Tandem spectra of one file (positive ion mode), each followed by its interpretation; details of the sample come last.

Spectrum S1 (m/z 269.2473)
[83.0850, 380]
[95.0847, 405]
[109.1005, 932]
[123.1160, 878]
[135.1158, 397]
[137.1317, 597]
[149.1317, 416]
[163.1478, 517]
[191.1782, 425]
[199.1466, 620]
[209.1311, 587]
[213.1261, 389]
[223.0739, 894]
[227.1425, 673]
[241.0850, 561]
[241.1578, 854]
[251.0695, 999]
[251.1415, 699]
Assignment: Tentative composition C17H33O2+. Retention time: 581 s.

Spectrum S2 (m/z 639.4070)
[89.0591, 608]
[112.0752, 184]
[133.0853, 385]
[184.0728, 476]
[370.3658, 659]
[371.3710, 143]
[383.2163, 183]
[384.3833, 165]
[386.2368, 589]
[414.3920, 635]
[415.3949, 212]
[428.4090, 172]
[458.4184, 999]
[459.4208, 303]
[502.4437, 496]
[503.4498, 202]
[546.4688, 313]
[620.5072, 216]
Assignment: Small ions: 133.0853 C6H13O3+, 112.0752 C6H10NO+, 89.0591 C4H9O2+. Often a marker: 133.0853 (polyethylene glycol unit), 89.0591 (polyethylene glycol unit); isomers are possible. Formula: undetermined. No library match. Retention time: 565 s.

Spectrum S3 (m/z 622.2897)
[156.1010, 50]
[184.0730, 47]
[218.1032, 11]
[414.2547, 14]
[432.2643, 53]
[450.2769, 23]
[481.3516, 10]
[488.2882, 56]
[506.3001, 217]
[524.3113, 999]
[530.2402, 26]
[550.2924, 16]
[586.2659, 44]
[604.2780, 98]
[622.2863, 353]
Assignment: Neutral losses: H3PO4 to 524.3113. Small ions: 156.1010 C8H14NO2+. Formula: undetermined. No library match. Retention time: 557 s.

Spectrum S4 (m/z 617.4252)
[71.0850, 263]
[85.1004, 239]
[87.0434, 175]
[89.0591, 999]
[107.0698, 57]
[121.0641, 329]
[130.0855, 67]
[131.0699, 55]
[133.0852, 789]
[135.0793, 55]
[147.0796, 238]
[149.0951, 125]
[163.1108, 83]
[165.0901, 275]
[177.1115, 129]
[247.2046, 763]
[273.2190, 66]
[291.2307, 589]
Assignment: Likely Nonoxynol-9, CCCCCCCCCc1ccc(OCCOCCOCCOCCOCCOCCOCCOCCOCCO)cc1 (C33H60O10, [M+H]+). Likely class: Phenol ethers. Retention time: 592 s.
Possible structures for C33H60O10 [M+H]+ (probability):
- Nonoxynol-9, CCCCCCCCCc1ccc(OCCOCCOCCOCCOCCOCCOCCOCCOCCO)cc1 (0.74)
- CCC(C)CC(C)(CC)c1ccc(OCCOCCOCCOCCOCCOCCOCCOCCOCCO)cc1 (0.04)
- something else (0.22)
Peak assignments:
- 291.2307 C19H31O2+
- 273.2190 C19H29O+
- 247.2046 C17H27O+
- 177.1115 C8H17O4+
- 165.0901 C10H13O2+
- 163.1108 C11H15O+
- 149.0951 C10H13O+
- 147.0796 C10H11O+
- 135.0793 C9H11O+
- 133.0852 C6H13O3+
- 131.0699 C6H11O3+
- 121.0641 C8H9O+
- 107.0698 C4H11O3+
- 89.0591 C4H9O2+
- 87.0434 C4H7O2+
- 85.1004 C6H13+
- 71.0850 C5H11+

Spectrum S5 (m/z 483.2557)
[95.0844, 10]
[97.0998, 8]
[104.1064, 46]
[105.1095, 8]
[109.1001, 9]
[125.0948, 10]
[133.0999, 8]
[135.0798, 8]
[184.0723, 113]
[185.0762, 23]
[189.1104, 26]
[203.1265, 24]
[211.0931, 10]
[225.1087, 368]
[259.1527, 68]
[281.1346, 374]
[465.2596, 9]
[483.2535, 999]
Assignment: Small ions: 104.1064 C5H14NO+. Formula: undetermined. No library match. Retention time: 541 s.

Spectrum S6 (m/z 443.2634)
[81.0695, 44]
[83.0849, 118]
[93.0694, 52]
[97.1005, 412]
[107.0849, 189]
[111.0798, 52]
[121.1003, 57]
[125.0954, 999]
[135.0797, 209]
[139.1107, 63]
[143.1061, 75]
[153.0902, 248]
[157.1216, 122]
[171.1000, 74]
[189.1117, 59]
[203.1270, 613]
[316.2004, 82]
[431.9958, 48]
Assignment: Ion C23H39O8+, likely [M+H]+ of C23H38O8; structure open. Retention time: 545 s.
Peak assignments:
- 203.1270 C10H19O4+
- 189.1117 C9H17O4+
- 171.1000 C9H15O3+
- 157.1216 C9H17O2+
- 153.0902 C9H13O2+
- 143.1061 C8H15O2+
- 139.1107 C9H15O+
- 135.0797 C9H11O+
- 125.0954 C8H13O+
- 121.1003 C9H13+
- 111.0798 C7H11O+
- 107.0849 C8H11+
- 97.1005 C7H13+
- 93.0694 C7H9+
- 83.0849 C6H11+
- 81.0695 C6H9+

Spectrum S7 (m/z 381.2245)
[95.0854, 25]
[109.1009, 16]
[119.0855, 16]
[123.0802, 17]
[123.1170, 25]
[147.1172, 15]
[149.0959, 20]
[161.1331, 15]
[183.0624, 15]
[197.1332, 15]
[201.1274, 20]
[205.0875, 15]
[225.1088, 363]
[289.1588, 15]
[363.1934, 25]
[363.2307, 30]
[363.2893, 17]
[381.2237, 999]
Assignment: Tentative composition C19H34NaO6+. Retention time: 572 s.
Peak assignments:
- 381.2237 C19H34NaO6+ precursor
- 225.1088 C10H18NaO4+
- 183.0624 C7H12NaO4+
- 149.0959 C10H13O+
- 123.1170 C9H15+
- 123.0802 C8H11O+
- 119.0855 C9H11+
- 109.1009 C8H13+
- 95.0854 C7H11+

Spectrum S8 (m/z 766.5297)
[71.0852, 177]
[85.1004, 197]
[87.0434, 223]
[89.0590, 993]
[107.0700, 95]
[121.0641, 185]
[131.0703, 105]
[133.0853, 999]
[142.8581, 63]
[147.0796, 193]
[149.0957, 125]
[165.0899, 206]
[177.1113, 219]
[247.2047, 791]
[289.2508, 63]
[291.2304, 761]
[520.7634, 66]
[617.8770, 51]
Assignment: [M+NH4]+ of C39H72O13; a weak lead is CCCCCCCCCc1ccc(OCCOCCOCCOCCOCCOCCOCCOCCOCCOCCOCCOCCO)cc1 or something close to it. Retention time: 589 s.
Possible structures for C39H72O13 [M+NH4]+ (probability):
- CCCCCCCCCc1ccc(OCCOCCOCCOCCOCCOCCOCCOCCOCCOCCOCCOCCO)cc1 (0.33)
- CCCCCCC(C)(C)c1ccc(OCCOCCOCCOCCOCCOCCOCCOCCOCCOCCOCCOCCO)cc1 (0.04)
- something else (0.63)
Peak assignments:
- 291.2304 C19H31O2+
- 289.2508 C20H33O+
- 247.2047 C17H27O+
- 177.1113 C8H17O4+
- 165.0899 C10H13O2+
- 149.0957 C10H13O+
- 147.0796 C10H11O+
- 133.0853 C6H13O3+
- 131.0703 C6H11O3+
- 121.0641 C8H9O+
- 107.0700 C4H11O3+
- 89.0590 C4H9O2+
- 87.0434 C4H7O2+
- 85.1004 C6H13+
- 71.0852 C5H11+

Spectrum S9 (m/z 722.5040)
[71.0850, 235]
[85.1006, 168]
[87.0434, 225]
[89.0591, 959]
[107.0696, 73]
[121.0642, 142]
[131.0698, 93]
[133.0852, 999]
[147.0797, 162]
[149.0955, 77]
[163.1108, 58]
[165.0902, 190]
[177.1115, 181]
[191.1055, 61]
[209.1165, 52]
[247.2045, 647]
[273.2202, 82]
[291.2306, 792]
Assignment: [M+NH4]+ of C37H68O12; a weak lead is CCCCCCCCCc1ccc(OCCOCCOCCOCCOCCOCCOCCOCCOCCOCCOCCO)cc1 or something close to it. Likely class: Phenol ethers. Retention time: 591 s.
Possible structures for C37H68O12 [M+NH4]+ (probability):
- CCCCCCCCCc1ccc(OCCOCCOCCOCCOCCOCCOCCOCCOCCOCCOCCO)cc1 (0.37)
- CCCCCCC(C)(C)c1ccc(OCCOCCOCCOCCOCCOCCOCCOCCOCCOCCOCCO)cc1 (0.11)
- CCC(C)CCC(CC)c1ccc(OCCOCCOCCOCCOCCOCCOCCOCCOCCOCCOCCO)cc1 (0.06)
- something else (0.46)
Peak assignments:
- 291.2306 C19H31O2+
- 273.2202 C19H29O+
- 247.2045 C17H27O+
- 209.1165 C12H17O3+
- 191.1055 C12H15O2+
- 177.1115 C8H17O4+
- 165.0902 C10H13O2+
- 163.1108 C11H15O+
- 149.0955 C10H13O+
- 147.0797 C10H11O+
- 133.0852 C6H13O3+
- 131.0698 C6H11O3+
- 121.0642 C8H9O+
- 107.0696 C4H11O3+
- 89.0591 C4H9O2+
- 87.0434 C4H7O2+
- 85.1006 C6H13+
- 71.0850 C5H11+

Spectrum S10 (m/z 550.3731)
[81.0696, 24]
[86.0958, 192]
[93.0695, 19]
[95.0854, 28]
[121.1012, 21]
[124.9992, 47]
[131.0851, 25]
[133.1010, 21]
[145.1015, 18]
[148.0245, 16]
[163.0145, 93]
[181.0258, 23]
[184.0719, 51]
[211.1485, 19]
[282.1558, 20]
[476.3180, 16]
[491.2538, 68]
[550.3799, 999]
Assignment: Small ions: 133.1010 C10H13+, 131.0851 C10H11+, 95.0854 C7H11+, 93.0695 C7H9+, 86.0958 C5H12N+, 81.0696 C6H9+. Formula: undetermined. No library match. Retention time: 538 s.

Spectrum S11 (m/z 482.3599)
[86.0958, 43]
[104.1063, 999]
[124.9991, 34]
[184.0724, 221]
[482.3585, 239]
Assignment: Likely the lipid LPC O-16:0 (C24H52NO6P, [M+H]+). Retention time: 570 s.
Peak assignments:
- 482.3585 C24H53NO6P+ precursor
- 184.0724 C5H15NO4P+
- 104.1063 C5H14NO+
- 86.0958 C5H12N+

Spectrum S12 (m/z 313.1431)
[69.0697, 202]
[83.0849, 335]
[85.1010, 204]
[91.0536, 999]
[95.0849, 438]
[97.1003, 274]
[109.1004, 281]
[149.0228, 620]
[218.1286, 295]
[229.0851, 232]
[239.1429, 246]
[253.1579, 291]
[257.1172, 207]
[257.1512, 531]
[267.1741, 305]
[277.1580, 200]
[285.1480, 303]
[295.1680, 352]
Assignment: [M+H]+ of C19H20O4; probably Benzyl butyl phthalate, CCCCOC(=O)c1ccccc1C(=O)OCc1ccccc1 or a near isomer. Retention time: 580 s.
Possible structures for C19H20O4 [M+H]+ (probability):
- Benzyl butyl phthalate, CCCCOC(=O)c1ccccc1C(=O)OCc1ccccc1 (0.44)
- something else (0.56)
Peak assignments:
- 285.1480 C18H21O3+
- 229.0851 C14H13O3+
- 218.1286 C14H18O2+•
- 149.0228 C8H5O3+
- 109.1004 C8H13+
- 97.1003 C7H13+
- 95.0849 C7H11+
- 91.0536 C7H7+
- 85.1010 C6H13+
- 83.0849 C6H11+
- 69.0697 C5H9+

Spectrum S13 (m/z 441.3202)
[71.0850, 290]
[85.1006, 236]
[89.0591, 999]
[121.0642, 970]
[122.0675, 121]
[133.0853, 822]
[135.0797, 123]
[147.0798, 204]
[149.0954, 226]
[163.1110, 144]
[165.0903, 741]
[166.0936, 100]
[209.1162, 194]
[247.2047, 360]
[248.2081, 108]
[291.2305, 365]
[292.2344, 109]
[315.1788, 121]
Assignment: [M+H]+ of C25H44O6; a weak lead is CCCCCCCCCc1ccc(OCCOCCOCCOCCOCCO)cc1 or something close to it. Likely class: Phenol ethers. Retention time: 596 s.
Possible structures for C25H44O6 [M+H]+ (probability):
- CCCCCCCCCc1ccc(OCCOCCOCCOCCOCCO)cc1 (0.21)
- CCCCCCC(C)(C)c1ccc(OCCOCCOCCOCCOCCO)cc1 (0.09)
- CCC(C)CCC(CC)c1ccc(OCCOCCOCCOCCOCCO)cc1 (0.04)
- something else (0.66)
Peak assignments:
- 315.1788 C16H27O6+
- 291.2305 C19H31O2+
- 247.2047 C17H27O+
- 209.1162 C12H17O3+
- 165.0903 C10H13O2+
- 163.1110 C11H15O+
- 149.0954 C10H13O+
- 147.0798 C10H11O+
- 135.0797 C9H11O+
- 121.0642 C8H9O+
- 85.1006 C6H13+
- 71.0850 C5H11+

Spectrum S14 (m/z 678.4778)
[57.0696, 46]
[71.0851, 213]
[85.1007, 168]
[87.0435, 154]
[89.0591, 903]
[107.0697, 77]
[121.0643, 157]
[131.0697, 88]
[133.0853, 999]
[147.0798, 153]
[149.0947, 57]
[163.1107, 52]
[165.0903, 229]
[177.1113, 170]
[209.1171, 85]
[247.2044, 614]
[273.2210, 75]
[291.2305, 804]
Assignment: [M+NH4]+ of C35H64O11; a weak lead is CCCCCCCCCc1ccc(OCCOCCOCCOCCOCCOCCOCCOCCOCCOCCO)cc1 or something close to it. Retention time: 591 s.
Possible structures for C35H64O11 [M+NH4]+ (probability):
- CCCCCCCCCc1ccc(OCCOCCOCCOCCOCCOCCOCCOCCOCCOCCO)cc1 (0.17)
- CCCCCCC(C)(C)c1ccc(OCCOCCOCCOCCOCCOCCOCCOCCOCCOCCO)cc1 (0.14)
- CC(C)CC(C)CC(C)c1ccc(OCCOCCOCCOCCOCCOCCOCCOCCOCCOCCO)cc1 (0.06)
- something else (0.63)
Peak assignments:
- 291.2305 C19H31O2+
- 247.2044 C17H27O+
- 209.1171 C12H17O3+
- 177.1113 C8H17O4+
- 165.0903 C10H13O2+
- 163.1107 C11H15O+
- 149.0947 C10H13O+
- 147.0798 C10H11O+
- 133.0853 C6H13O3+
- 131.0697 C6H11O3+
- 121.0643 C8H9O+
- 107.0697 C4H11O3+
- 89.0591 C4H9O2+
- 87.0435 C4H7O2+
- 85.1007 C6H13+
- 71.0851 C5H11+
- 57.0696 C4H9+

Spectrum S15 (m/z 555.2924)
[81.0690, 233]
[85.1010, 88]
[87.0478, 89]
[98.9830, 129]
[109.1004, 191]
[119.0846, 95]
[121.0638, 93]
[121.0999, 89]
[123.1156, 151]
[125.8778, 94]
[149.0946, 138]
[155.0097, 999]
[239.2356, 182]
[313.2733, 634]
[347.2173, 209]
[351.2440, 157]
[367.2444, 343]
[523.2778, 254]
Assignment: A weak lead: LPI 16:0, C25H49O12P, [M+H-H2O]+. Retention time: 572 s.
Peak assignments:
- 239.2356 C16H31O+
- 155.0097 C3H8O5P+
- 149.0946 C10H13O+
- 123.1156 C9H15+
- 121.0999 C9H13+
- 121.0638 C8H9O+
- 119.0846 C9H11+
- 109.1004 C8H13+
- 98.9830 H4O4P+
- 85.1010 C6H13+
- 81.0690 C6H9+

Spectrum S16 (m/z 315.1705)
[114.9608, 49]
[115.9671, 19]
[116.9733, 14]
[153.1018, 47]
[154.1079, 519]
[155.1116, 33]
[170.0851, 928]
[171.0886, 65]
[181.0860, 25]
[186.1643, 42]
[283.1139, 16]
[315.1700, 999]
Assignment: Small ions: 154.1079 C6H12N5+, 153.1018 C8H13N2O+. Formula: undetermined. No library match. Retention time: 557 s.

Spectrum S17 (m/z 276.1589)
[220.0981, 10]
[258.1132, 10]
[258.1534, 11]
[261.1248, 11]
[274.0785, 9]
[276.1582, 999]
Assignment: Tentative composition C16H22NO3+. Retention time: 548 s.

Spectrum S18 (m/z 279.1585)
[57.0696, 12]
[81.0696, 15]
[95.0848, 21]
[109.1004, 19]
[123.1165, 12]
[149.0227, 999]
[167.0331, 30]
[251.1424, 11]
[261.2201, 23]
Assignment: [M+H]+ of C16H22O4; a weak lead is Dibutyl phthalate, CCCCOC(=O)c1ccccc1C(=O)OCCCC or something close to it. Likely class: Benzene and substituted derivatives. Retention time: 584 s.
Possible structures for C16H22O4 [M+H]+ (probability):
- Dibutyl phthalate, CCCCOC(=O)c1ccccc1C(=O)OCCCC (0.52)
- Diisobutyl phthalate, CC(C)COC(=O)c1ccccc1C(=O)OCC(C)C (0.07)
- MEHP, CCCCC(CC)COC(=O)c1ccccc1C(=O)O (0.05)
- something else (0.36)
Peak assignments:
- 149.0227 C8H5O3+

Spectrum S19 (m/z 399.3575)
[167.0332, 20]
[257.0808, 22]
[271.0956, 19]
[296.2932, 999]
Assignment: [M+H]+ of C23H46N2O3; probably pendecamaine, CCCCCCCCCCCCCCCC(=O)NCCC[N+](C)(C)CC(=O)[O-] or a near isomer. Likely class: Carboxylic acids and derivatives. Retention time: 550 s.
Possible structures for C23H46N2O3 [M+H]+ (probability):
- pendecamaine, CCCCCCCCCCCCCCCC(=O)NCCC[N+](C)(C)CC(=O)[O-] (0.79)
- something else (0.21)
Peak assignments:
- 296.2932 C19H38NO+

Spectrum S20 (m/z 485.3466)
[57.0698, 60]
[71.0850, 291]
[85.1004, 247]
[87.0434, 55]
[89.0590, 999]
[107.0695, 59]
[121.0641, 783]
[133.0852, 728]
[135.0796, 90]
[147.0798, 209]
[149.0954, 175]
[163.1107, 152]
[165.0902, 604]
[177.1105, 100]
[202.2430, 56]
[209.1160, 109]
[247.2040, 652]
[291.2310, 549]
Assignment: [M+H]+ of C27H48O7; a weak lead is CCCCCCCCCc1ccc(OCCOCCOCCOCCOCCOCCO)cc1 or something close to it. Likely class: Phenol ethers. Retention time: 595 s.
Possible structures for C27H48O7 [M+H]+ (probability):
- CCCCCCCCCc1ccc(OCCOCCOCCOCCOCCOCCO)cc1 (0.32)
- CCCCCCC(C)(C)c1ccc(OCCOCCOCCOCCOCCOCCO)cc1 (0.12)
- CCC(C)CCC(CC)c1ccc(OCCOCCOCCOCCOCCOCCO)cc1 (0.04)
- something else (0.52)
Peak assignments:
- 291.2310 C19H31O2+
- 247.2040 C17H27O+
- 209.1160 C12H17O3+
- 165.0902 C10H13O2+
- 163.1107 C11H15O+
- 149.0954 C10H13O+
- 147.0798 C10H11O+
- 135.0796 C9H11O+
- 121.0641 C8H9O+
- 107.0695 C4H11O3+
- 87.0434 C4H7O2+
- 85.1004 C6H13+
- 71.0850 C5H11+
- 57.0698 C4H9+

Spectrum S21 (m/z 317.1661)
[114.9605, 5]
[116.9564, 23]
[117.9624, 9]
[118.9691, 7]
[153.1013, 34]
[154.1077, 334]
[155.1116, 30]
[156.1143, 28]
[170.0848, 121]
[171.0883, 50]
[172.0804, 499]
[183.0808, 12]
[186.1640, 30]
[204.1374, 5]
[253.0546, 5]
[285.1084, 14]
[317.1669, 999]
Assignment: Small ions: 154.1077 C6H12N5+, 153.1013 C8H13N2O+. Formula: undetermined. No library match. Retention time: 558 s.

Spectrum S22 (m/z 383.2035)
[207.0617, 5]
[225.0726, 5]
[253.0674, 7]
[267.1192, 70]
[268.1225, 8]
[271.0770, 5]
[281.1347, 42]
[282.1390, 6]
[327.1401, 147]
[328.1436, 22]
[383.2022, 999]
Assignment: Likely Tributyl citrate, CCCCOC(=O)CC(O)(CC(=O)OCCCC)C(=O)OCCCC (C18H32O7, [M+Na]+). Likely class: Carboxylic acids and derivatives. Retention time: 582 s.
Possible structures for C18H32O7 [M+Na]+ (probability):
- Tributyl citrate, CCCCOC(=O)CC(O)(CC(=O)OCCCC)C(=O)OCCCC (0.87)
- tris(2-methylpropyl) 2-hydroxypropane-1,2,3-tricarboxylate, CC(C)COC(=O)CC(O)(CC(=O)OCC(C)C)C(=O)OCC(C)C (0.06)
- something else (0.07)
Peak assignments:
- 383.2022 C18H32NaO7+ precursor
- 327.1401 C14H24NaO7+
- 281.1347 C13H22NaO5+
- 267.1192 C12H20NaO5+
- 253.0674 C10H14NaO6+

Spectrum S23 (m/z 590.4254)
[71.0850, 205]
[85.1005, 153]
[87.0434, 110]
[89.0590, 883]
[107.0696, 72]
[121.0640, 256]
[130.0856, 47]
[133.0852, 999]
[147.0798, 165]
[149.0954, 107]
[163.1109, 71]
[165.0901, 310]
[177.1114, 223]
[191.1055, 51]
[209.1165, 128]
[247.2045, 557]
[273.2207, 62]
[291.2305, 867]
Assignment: [M+NH4]+ of C31H56O9; a weak lead is CCCCCCCCCc1ccc(OCCOCCOCCOCCOCCOCCOCCOCCO)cc1 or something close to it. Likely class: Phenol ethers. Retention time: 594 s.
Possible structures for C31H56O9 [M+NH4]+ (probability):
- CCCCCCCCCc1ccc(OCCOCCOCCOCCOCCOCCOCCOCCO)cc1 (0.30)
- CCCCCCC(C)(C)c1ccc(OCCOCCOCCOCCOCCOCCOCCOCCO)cc1 (0.20)
- something else (0.50)
Peak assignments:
- 291.2305 C19H31O2+
- 273.2207 C19H29O+
- 247.2045 C17H27O+
- 209.1165 C12H17O3+
- 191.1055 C12H15O2+
- 165.0901 C10H13O2+
- 163.1109 C11H15O+
- 149.0954 C10H13O+
- 147.0798 C10H11O+
- 121.0640 C8H9O+
- 107.0696 C4H11O3+
- 87.0434 C4H7O2+
- 85.1005 C6H13+
- 71.0850 C5H11+

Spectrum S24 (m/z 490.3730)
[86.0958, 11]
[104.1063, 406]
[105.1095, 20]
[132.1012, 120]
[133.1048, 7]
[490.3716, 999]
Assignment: [M+H]+ of C26H51NO7; probably LDGCC 16:0, CCCCCCCCCCCCCCCC(=O)OCC(O)COC(OCC[N+](C)(C)C)C(=O)[O-] or a near isomer. Retention time: 553 s.
Possible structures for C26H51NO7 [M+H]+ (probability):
- LDGCC 16:0, CCCCCCCCCCCCCCCC(=O)OCC(O)COC(OCC[N+](C)(C)C)C(=O)[O-] (0.84)
- something else (0.16)
Peak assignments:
- 490.3716 C26H52NO7+ precursor
- 132.1012 C6H14NO2+
- 104.1063 C5H14NO+

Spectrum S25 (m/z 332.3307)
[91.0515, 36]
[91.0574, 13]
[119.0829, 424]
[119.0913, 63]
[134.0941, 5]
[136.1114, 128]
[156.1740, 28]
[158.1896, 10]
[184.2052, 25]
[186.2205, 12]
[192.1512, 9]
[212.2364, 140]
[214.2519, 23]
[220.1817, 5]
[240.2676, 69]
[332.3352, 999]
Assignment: Small ions: 156.1740 C10H22N+, 136.1114 C9H14N+. Formula: undetermined. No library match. Retention time: 550 s.

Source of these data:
Source given for the study: environmental samples
Instrument: LTQ Orbitrap Elite
Preparation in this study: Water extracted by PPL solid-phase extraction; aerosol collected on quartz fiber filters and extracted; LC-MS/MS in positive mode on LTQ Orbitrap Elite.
Run details: method: LC-MS/MS positive mode, LTQ Orbitrap Elite; latitude and longitude as deposited: 32.87 N, 117.26 W; material: seawater or river water; extract: PPL solid-phase extraction; setting: pier ocean water
Project: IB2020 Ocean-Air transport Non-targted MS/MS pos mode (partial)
